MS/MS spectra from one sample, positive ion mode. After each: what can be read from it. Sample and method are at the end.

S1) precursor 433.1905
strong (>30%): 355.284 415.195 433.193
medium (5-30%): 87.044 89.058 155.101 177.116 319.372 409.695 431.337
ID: Low-mass fragments fit 89.058 C4H9O2+, 87.044 C4H7O2+. No confident formula. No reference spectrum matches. Observed at 391 s.

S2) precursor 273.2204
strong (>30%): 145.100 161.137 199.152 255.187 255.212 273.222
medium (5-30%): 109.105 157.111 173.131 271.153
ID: The ion is C19H29O+. Much of the strong signal is not assigned to this ion. Observed at 274 s.

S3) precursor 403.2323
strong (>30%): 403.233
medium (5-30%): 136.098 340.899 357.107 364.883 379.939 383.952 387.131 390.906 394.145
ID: Tentative composition C18H36NaO8+. This ion alone may not settle the call. Observed at 211 s.

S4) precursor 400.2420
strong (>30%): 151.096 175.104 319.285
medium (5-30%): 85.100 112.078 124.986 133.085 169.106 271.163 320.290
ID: Low-mass fragments fit 85.100 C6H13+. No confident formula. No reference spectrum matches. Observed at 366 s.

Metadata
Sample origin: Homo sapiens
Mass spectrometer: maXis
Sample: clinical group: healthy; time: Week 7; method: reverse phase C18, positive ESI, Maxis Impact II; material: skin swab, armpit
Title: Lululemon clothes study
Keywords: clothes, beauty
Repository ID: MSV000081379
